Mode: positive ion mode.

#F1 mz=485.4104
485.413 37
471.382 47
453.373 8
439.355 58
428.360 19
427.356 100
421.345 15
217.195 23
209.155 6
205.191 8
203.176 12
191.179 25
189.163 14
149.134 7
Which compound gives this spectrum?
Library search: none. Formula: undetermined. RT 781 s.

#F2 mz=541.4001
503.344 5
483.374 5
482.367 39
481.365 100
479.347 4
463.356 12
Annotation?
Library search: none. Ranked ion formulas (unconfirmed): C33H53N2O4+ 0.50. Losses from the precursor: C6H6 to 463.356. RT 710 s.

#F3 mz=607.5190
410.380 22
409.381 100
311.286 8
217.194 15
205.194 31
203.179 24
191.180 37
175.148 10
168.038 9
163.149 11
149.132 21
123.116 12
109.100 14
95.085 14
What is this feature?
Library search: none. Ranked ion formulas (unconfirmed): C40H67N2O2+ 0.27. RT 731 s.

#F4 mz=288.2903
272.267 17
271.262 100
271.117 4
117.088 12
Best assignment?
Ion formula probably C17H38NO2+. Estimated probability 0.86. RT 817 s.
Possible structures for C17H34O2 [M+NH4]+ (probability): FA 17:0, CCCCCCCCCCCCCCCCC(=O)O 26% | none of these 74%
Fragment ions: 271.262 C17H35O2+ loss of NH3

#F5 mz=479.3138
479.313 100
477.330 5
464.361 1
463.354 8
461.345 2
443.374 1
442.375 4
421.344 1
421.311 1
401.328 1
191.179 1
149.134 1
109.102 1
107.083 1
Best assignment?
Ion formula probably C29H44NaO4+. This ion alone may not settle the call. RT 706 s.

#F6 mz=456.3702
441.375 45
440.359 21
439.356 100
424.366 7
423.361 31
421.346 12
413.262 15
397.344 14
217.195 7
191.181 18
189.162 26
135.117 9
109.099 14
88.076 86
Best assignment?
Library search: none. Formula: undetermined. By mass alone: 88.076 C4H10NO+. RT 807 s.

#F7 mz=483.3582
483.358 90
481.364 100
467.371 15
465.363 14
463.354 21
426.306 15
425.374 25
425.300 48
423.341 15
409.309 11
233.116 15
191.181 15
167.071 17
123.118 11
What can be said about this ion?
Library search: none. Formula: undetermined. Losses from the precursor: HF to 463.354. RT 731 s.

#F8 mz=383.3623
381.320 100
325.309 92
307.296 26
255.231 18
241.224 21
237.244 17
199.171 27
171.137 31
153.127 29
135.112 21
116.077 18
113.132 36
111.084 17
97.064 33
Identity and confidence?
Ion formula C23H47N2O2+; adduct and structure open. This ion alone may not settle the call. Estimated probability 0.97. RT 783 s.
Fragment ions: 325.309 C21H41O2+ loss of C2H6N2 | 307.296 C21H39O+ loss of C2H8N2O | 255.231 C16H31O2+ | 199.171 C12H23O2+ | 171.137 C10H19O2+ | 153.127 C10H17O+ | 113.132 C8H17+ | 97.064 C6H9O+

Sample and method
Organism or sample type: Euphorbia platyclada
MS platform: Maxis II q-TOF
Preparation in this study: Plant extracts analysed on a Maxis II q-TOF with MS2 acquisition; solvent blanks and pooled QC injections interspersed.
This injection: material: stem
Dataset: Various plant parts
